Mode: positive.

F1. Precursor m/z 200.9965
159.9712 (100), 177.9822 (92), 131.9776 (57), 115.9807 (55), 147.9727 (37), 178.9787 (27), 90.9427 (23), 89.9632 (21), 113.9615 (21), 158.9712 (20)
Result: Likely inorganic or metal-containing ion. A better scan would help confirm this. Eluted at 10.2 min.

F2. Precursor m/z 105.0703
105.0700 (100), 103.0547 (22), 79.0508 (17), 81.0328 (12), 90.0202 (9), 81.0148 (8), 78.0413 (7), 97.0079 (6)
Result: Composition C8H9+; not identified further. Eluted at 10.3 min.

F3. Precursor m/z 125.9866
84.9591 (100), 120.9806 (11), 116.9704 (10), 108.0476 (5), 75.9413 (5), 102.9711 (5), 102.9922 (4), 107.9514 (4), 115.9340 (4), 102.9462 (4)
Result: Likely inorganic or metal-containing ion. Eluted at 10.3 min.

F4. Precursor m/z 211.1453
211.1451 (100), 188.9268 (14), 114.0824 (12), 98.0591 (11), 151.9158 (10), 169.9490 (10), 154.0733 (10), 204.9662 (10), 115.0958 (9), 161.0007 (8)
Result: Composition C11H19N2O2+; not identified further. A better scan would help confirm this. Eluted at 10.3 min.

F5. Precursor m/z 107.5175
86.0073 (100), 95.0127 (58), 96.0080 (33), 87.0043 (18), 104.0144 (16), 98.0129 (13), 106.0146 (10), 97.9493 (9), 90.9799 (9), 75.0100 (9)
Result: No formula scored well. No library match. Eluted at 10.3 min.

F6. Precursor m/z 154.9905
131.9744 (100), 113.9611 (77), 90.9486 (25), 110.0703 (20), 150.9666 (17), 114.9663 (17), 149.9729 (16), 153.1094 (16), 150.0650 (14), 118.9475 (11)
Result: Likely inorganic or metal-containing ion. A better scan would help confirm this. Eluted at 10.5 min.

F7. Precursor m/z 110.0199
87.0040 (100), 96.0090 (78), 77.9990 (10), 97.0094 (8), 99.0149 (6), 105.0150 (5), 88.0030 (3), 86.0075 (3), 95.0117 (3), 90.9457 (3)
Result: Likely magnesium adduct ion: MgC2H7O2Na+. Eluted at 10.5 min.

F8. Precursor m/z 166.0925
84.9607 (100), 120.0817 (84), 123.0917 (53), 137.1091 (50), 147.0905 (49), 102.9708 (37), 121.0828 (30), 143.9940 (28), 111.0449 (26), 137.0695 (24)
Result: No formula scored well. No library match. Eluted at 10.5 min.

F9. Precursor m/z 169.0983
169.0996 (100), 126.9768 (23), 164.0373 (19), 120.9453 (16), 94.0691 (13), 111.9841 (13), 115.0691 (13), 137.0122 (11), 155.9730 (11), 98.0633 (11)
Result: No formula scored well. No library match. Eluted at 10.5 min.

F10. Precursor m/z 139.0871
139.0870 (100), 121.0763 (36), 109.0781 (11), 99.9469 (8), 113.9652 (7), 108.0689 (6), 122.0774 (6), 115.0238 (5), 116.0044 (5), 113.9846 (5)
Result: C7H11N2O+; most likely C7H10N2O as [M+H]+. No structure assigned. Eluted at 10.6 min.

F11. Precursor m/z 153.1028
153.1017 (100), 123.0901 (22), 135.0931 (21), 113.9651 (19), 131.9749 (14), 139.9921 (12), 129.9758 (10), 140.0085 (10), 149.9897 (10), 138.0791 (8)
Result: Composition C8H13N2O+; not identified further. Eluted at 10.6 min.

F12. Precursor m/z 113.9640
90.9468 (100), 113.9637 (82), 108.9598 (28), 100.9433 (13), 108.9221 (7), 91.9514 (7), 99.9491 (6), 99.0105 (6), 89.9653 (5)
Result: Likely inorganic or metal-containing ion. Eluted at 10.6 min.

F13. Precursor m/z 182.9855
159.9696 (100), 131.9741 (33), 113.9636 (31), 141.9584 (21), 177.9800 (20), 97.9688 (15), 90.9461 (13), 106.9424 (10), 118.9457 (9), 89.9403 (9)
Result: Likely inorganic or metal-containing ion. Eluted at 10.7 min.

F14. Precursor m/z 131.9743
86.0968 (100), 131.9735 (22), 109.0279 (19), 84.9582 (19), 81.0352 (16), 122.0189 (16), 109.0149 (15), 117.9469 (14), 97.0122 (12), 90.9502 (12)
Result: Likely iron adduct ion: FeC2H6NO2+. A better scan would help confirm this. Eluted at 10.7 min.

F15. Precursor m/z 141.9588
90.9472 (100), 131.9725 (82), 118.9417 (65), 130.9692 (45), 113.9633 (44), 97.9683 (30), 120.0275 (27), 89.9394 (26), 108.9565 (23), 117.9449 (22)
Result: Likely inorganic or metal-containing ion. Eluted at 10.7 min.

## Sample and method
Organism or sample type: Escherichia coli
Acquired on: maXis 4G
Preparation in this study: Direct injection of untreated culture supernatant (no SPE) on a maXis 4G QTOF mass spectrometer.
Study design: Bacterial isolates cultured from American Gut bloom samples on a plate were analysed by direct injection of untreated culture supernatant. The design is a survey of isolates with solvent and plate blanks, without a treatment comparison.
Method: direct injection, maXis 4G
Setting: American Gut bloom isolates
Extract: untreated, no SPE
Material: culture supernatant
Title: AMG Bloom Attack untreated supernatant
Keywords: bloom, bacteria, cultures
